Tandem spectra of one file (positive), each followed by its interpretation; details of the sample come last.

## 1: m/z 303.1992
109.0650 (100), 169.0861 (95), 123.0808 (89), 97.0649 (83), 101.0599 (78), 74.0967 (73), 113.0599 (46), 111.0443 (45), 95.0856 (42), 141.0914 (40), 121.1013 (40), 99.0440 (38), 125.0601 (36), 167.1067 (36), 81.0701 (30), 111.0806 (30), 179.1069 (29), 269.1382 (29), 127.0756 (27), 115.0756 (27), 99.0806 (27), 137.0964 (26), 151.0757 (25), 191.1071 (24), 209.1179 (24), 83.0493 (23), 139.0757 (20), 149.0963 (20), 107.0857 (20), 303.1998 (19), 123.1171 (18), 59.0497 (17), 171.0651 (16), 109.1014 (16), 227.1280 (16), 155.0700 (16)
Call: By mass alone: 141.0914 C8H13O2+, 127.0756 C7H11O2+, 123.1171 C9H15+, 115.0756 C6H11O2+, 113.0599 C6H9O2+, 111.0806 C7H11O+, 109.1014 C8H13+, 101.0599 C5H9O2+, 99.0806 C6H11O+, 99.0440 C5H7O2+, 97.0649 C6H9O+, 95.0856 C7H11+, 83.0493 C5H7O+, 81.0701 C6H9+, 74.0967 C4H12N+, 59.0497 C3H7O+. No confident formula. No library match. Retention time: 2.9 min.

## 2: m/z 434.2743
169.0861 (100, C9H13O3+), 109.0650 (43, C7H9O+), 123.0807 (32), 97.0649 (31, C6H9O+), 101.0599 (25, C5H9O2+), 115.0756 (17, C6H11O2+), 74.0967 (16), 121.1016 (13, C9H13+), 99.0442 (11, C5H7O2+), 137.0964 (10, C9H13O+), 170.0896 (10), 127.0759 (9, C7H11O2+), 139.1120 (8, C9H15O+), 83.0494 (7, C5H7O+), 183.1019 (7, C10H15O3+), 187.0969 (7, C9H15O4+), 125.0601 (7, C7H9O2+), 95.0856 (6, C7H11+), 153.0912 (6, C9H13O2+), 139.0756 (6, C8H11O2+), 111.0443 (6, C6H7O2+), 120.0808 (5), 306.2014 (5), 113.0599 (5, C6H9O2+), 141.0914 (5, C8H13O2+), 131.0707 (5, C6H11O3+), 91.8899 (5), 71.0495 (5, C4H7O+), 167.0700 (5, C9H11O3+), 155.0705 (5, C8H11O3+), 107.0857 (5, C8H11+), 95.0492 (5, C6H7O+), 79.0545 (5, C6H7+), 135.0808 (5, C9H11O+), 355.1726 (5), 423.4030 (5)
Call: Likely formula C21H36O8 ([M+NH4]+, ion C21H40NO8+). Retention time: 2.9 min.

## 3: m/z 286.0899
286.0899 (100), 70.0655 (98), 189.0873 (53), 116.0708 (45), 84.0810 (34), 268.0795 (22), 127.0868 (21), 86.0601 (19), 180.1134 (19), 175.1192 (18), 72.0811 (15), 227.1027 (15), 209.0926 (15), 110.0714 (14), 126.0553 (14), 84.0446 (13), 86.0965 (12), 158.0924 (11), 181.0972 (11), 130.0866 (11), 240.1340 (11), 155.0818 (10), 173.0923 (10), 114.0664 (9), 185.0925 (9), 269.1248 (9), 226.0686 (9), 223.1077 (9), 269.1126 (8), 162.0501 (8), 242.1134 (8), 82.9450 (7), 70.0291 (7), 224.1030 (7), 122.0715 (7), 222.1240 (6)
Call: Neutral losses: H2O to 268.0795. By mass alone: 155.0818 C7H11N2O2+, 130.0866 C6H12NO2+, 127.0868 C6H11N2O+, 126.0553 C6H8NO2+, 122.0715 C6H8N3+, 116.0708 C5H10NO2+, 114.0664 C4H8N3O+, 110.0714 C5H8N3+, 86.0965 C5H12N+, 86.0601 C4H8NO+, 84.0810 C5H10N+, 84.0446 C4H6NO+, 72.0811 C4H10N+, 70.0655 C4H8N+, 70.0291 C3H4NO+. Possible markers: 84.0810 (lysine or pipecolate immonium), 70.0655 (proline immonium). Ranked ion formulas (unconfirmed): C8H20N3O4S2+ (score 0.23, explains 75%). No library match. Retention time: 0.3 min.

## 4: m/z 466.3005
97.0649 (100, C6H9O+), 99.0441 (78, C5H7O2+), 123.0806 (74), 113.0599 (49, C6H9O2+), 101.0599 (43, C5H9O2+), 115.0756 (27, C6H11O2+), 95.0856 (25, C7H11+), 111.0806 (24, C7H11O+), 123.0418 (20), 121.1016 (18, C9H13+), 55.0547 (17, C4H7+), 157.0861 (17, C8H13O3+), 71.0495 (17, C4H7O+), 59.0496 (17, C3H7O+), 93.0700 (16, C7H9+), 57.0340 (15, C3H5O+), 67.0546 (15, C5H7+), 131.0706 (14, C6H11O3+), 83.0493 (14, C5H7O+), 73.0651 (14, C4H9O+), 109.0651 (14, C7H9O+), 69.0703 (13, C5H9+), 105.0701 (12, C8H9+), 99.0804 (12, C6H11O+), 69.0338 (11, C4H5O+), 109.1015 (10, C8H13+), 79.0545 (10, C6H7+), 107.0856 (9, C8H11+), 124.0842 (9), 155.1066 (8, C9H15O2+), 141.0915 (8, C8H13O2+), 295.1528 (8), 95.0491 (8, C6H7O+), 100.0475 (8), 103.0616 (8), 277.1425 (7)
Call: Likely formula C22H40O9 ([M+NH4]+, ion C22H44NO9+). Retention time: 4.0 min.

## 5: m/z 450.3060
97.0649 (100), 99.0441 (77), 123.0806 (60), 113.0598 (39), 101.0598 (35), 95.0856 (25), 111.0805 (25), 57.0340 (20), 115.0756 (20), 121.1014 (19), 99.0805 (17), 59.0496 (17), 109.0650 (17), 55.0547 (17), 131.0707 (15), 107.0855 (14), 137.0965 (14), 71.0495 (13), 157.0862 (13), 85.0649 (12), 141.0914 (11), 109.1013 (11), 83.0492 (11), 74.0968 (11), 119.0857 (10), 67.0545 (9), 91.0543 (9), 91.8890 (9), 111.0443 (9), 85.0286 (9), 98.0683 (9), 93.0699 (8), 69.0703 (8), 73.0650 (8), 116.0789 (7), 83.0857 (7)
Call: Ranked ion formulas (unconfirmed): C22H44NO8+ (score 0.81, explains 100%); C26H44NO3S+ (score 0.16, explains 100%). If C22H44NO8+: fragments: 157.0862 C8H13O3+, 141.0914 C8H13O2+, 137.0965 C9H13O+, 131.0707 C6H11O3+, 121.1014 C9H13+, 119.0857 C9H11+, 115.0756 C6H11O2+, 113.0598 C6H9O2+, 111.0805 C7H11O+, 111.0443 C6H7O2+, 109.1013 C8H13+, 109.0650 C7H9O+, 107.0855 C8H11+, 101.0598 C5H9O2+, 99.0805 C6H11O+, 99.0441 C5H7O2+, 97.0649 C6H9O+, 95.0856 C7H11+, 93.0699 C7H9+, 91.0543 C7H7+, 85.0649 C5H9O+, 85.0286 C4H5O2+, 83.0857 C6H11+, 83.0492 C5H7O+, 73.0650 C4H9O+, 71.0495 C4H7O+, 69.0703 C5H9+, 67.0545 C5H7+, 59.0496 C3H7O+, 57.0340 C3H5O+, 55.0547 C4H7+. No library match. Retention time: 4.0 min.

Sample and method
Sample origin: Mus musculus
Mass spectrometer: Q Exactive
Study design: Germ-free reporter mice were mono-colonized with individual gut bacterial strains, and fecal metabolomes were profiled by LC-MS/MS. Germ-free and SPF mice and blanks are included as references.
Sample: material: feces; treatment: mono-colonized with Ruminococcus gnavus
Title: Mono-Colonized GF Reporter Mice
